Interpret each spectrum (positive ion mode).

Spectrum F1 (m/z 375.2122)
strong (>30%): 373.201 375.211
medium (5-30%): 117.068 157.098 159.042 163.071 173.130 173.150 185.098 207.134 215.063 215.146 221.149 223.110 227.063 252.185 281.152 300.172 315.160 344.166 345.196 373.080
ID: Formula: undetermined. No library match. RT = 4.3 min

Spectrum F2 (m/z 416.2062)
strong (>30%): 145.063 [C10H9O+] 253.157 [C18H21O+] 299.163 [C19H23O3+]
medium (5-30%): 105.074 121.102 [C9H13+] 144.086 147.082 148.080 180.098 183.079 [C13H11O+] 184.065 212.080 229.162 233.050 235.141 238.140 254.163 300.169 315.153 327.160 328.168 373.190
ID: Tentative composition C23H30NO6+. RT = 4.5 min

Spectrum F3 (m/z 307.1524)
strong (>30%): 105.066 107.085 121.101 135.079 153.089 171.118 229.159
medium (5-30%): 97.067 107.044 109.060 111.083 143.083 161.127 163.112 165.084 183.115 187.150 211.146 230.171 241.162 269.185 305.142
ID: Tentative composition C17H23O5+. RT = 4.5 min

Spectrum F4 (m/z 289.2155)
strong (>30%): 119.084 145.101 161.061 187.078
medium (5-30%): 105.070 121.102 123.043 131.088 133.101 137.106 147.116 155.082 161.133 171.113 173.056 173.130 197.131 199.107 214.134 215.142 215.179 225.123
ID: Tentative composition C19H29O2+. Much of the strong signal is not assigned to this ion. RT = 4.3 min

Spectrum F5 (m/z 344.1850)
strong (>30%): 143.085 [C11H11+] 145.065 [C10H9O+] 253.159 [C18H21O+ (C2H5NO3 lost)] 299.161 300.164
medium (5-30%): 107.101 129.068 [C10H9+] 148.097 [C6H14NO3+] 151.073 159.081 [C11H11O+] 159.116 [C12H15+] 167.106 [C10H15O2+] 195.112 199.118 215.189 253.121 [C17H17O2+ (C3H9NO2 lost)] 255.177 273.150 [C17H21O3+ (C3H5NO lost)] 281.117 [C18H17O3+ (C2H9NO lost)] 281.153 [C19H21O2+ (CH5NO2 lost)] 314.171 327.158 [C20H23O4+ (NH3 lost)]
ID: Tentative composition C20H26NO4+. RT = 4.2 min

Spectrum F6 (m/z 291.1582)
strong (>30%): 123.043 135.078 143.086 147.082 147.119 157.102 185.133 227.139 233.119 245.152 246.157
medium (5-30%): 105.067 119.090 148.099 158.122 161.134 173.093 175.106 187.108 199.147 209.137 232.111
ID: C17H23O4+; most likely C17H22O4 as [M+H]+. No structure assigned. Much of the strong signal is not assigned to this ion. RT = 4.0 min

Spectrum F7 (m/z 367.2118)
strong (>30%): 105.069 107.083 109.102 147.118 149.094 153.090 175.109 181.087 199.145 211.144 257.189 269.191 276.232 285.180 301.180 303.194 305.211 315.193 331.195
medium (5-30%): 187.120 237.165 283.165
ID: C20H31O6+; most likely C20H30O6 as [M+H]+. No structure assigned. Much of the strong signal is not assigned to this ion. RT = 4.5 min

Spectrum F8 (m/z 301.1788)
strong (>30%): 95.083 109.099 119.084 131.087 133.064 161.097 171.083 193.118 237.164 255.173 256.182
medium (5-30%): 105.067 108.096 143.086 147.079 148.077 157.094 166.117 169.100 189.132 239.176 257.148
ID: Composition C19H25O3+; not identified further. Much of the strong signal is not assigned to this ion. RT = 3.9 min

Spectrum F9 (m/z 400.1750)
strong (>30%): 281.155 [C19H21O2+] 297.149 [C19H21O3+]
medium (5-30%): 97.064 [C6H9O+] 134.106 145.102 [C11H13+] 152.080 159.109 165.059 195.090 197.119 201.165 [C15H21+] 209.092 229.122 [C15H17O2+] 237.126 [C17H17O+] 243.102 [C15H15O3+] 254.167 292.160 298.150 345.171 [C20H25O5+ (C2HNO lost)] 354.170 [C21H24NO4+ (CH2O2 lost)] 356.177 372.187
ID: C22H26NO6+; most likely C22H25NO6 as [M+H]+. No structure assigned. RT = 3.9 min

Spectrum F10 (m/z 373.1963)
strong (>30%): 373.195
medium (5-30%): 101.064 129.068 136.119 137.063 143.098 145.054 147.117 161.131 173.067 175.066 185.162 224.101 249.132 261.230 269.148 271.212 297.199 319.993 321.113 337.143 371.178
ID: Tentative composition C20H30NaO5+. This scan alone may not settle the call. Much of the strong signal is not assigned to this ion. RT = 4.0 min

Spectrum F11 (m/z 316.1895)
strong (>30%): 316.191 [C19H26NO3+ (precursor)]
medium (5-30%): 189.055 [C11H9O3+] 214.121 [C14H16NO+] 215.072
weak (<5%): 133.065 [C9H9O+] 149.062 155.083 159.079 [C11H11O+] 171.118 [C13H15+] 180.091 187.094 190.058 200.103 201.062 209.121 210.136 242.119 243.175 [C17H23O+ (C2H3NO2 lost)] 269.186 270.184 [C18H24NO+ (CH2O2 lost)] 271.217 301.174
ID: Tentative composition C19H26NO3+. RT = 4.3 min

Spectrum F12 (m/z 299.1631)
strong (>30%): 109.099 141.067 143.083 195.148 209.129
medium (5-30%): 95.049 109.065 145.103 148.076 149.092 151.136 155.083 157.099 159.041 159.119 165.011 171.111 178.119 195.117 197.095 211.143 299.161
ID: Formula: undetermined. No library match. RT = 4.5 min

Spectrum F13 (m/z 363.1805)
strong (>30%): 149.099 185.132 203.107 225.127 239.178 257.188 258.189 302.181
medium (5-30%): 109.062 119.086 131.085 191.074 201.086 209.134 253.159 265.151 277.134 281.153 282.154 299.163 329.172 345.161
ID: C20H27O6+; most likely C20H26O6 as [M+H]+. No structure assigned. RT = 4.2 min

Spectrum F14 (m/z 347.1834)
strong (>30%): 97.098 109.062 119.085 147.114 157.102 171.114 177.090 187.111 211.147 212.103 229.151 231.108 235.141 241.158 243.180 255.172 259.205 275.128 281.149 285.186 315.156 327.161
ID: C20H27O5+; most likely C20H26O5 as [M+H]+. No structure assigned. RT = 4.2 min

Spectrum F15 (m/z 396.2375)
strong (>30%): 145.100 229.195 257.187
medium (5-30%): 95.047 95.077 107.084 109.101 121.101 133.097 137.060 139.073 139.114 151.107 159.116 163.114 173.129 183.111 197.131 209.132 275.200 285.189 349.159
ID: Tentative composition C21H34NO6+. RT = 4.1 min

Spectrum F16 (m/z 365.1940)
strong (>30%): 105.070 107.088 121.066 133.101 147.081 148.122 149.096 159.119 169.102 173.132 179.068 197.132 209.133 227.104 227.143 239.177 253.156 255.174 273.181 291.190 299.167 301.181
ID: C20H29O6+; most likely C20H28O6 as [M+H]+. No structure assigned. Much of the strong signal is not assigned to this ion. RT = 4.0 min

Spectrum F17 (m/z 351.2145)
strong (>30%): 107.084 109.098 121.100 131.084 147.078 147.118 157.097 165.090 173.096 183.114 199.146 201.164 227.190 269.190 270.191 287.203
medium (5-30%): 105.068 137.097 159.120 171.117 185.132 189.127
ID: Composition C20H31O5+; not identified further. This scan alone may not settle the call. RT = 4.5 min

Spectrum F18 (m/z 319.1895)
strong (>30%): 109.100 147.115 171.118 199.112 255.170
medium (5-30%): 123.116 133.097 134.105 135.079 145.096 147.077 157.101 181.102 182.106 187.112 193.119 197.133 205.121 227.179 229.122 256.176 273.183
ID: Tentative composition C19H27O4+. Much of the strong signal is not assigned to this ion. RT = 4.1 min

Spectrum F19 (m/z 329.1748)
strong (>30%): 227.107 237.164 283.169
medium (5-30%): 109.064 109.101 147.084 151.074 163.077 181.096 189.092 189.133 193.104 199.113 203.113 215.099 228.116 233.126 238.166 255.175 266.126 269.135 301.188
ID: C20H25O4+; most likely C20H24O4 as [M+H]+. No structure assigned. Much of the strong signal is not assigned to this ion. RT = 4.4 min

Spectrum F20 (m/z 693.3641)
strong (>30%): 329.173 [C20H25O4+] 347.185 [C20H27O5+]
medium (5-30%): 201.091 [C13H13O2+] 283.173 [C12H27O7+] 330.176 348.190
weak (<5%): 95.089 109.063 145.072 199.118 243.192 266.154 267.165 313.173 323.142 345.202 347.137 349.165 349.198 351.159 351.202 361.191
ID: Tentative composition C40H53O10+. RT = 4.0 min

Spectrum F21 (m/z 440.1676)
strong (>30%): 440.163 [C22H27NNaO7+ (precursor)]
medium (5-30%): 107.087 [C8H11+] 123.045 [C7H7O2+] 147.043 [C9H7O2+] 149.096 [C10H13O+] 165.081 174.103 175.111 [C12H15O+] 191.066 197.132 [C15H17+] 227.061 244.135 269.047 275.097 291.115 301.182 329.169 337.129 [C17H21O7+] 339.176 383.122 422.195 438.250
ID: C22H27NNaO7+; most likely C22H27NO7 as [M+Na]+. No structure assigned. Another ion of the same compound would help confirm this. RT = 3.9 min

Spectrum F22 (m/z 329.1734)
strong (>30%): 105.065 131.084 [C10H11+] 159.078 173.092 181.099 [C14H13+] 201.090 [C13H13O2+] 209.138 211.112 [C15H15O+] 213.093 227.106 [C15H15O2+] 283.169 [C19H23O2+ (CH2O2 lost)] 285.186 [C19H25O2+ (CO2 lost)]
medium (5-30%): 121.054 128.062 149.068 161.088 169.101 [C13H13+] 171.093 199.110 [C14H15O+] 225.164 [C17H21+] 254.164 312.170
ID: C20H25O4+; most likely C20H24O4 as [M+H]+. No structure assigned. RT = 4.0 min

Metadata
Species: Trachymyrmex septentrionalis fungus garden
Instrument: maXis
This injection: extract: DCM:MeOH 2:1; material: fungus garden; method: C18 UHPLC, maXis Q-TOF ESI
Study: 20180213 NSF FGA metadata MassIVE
Repository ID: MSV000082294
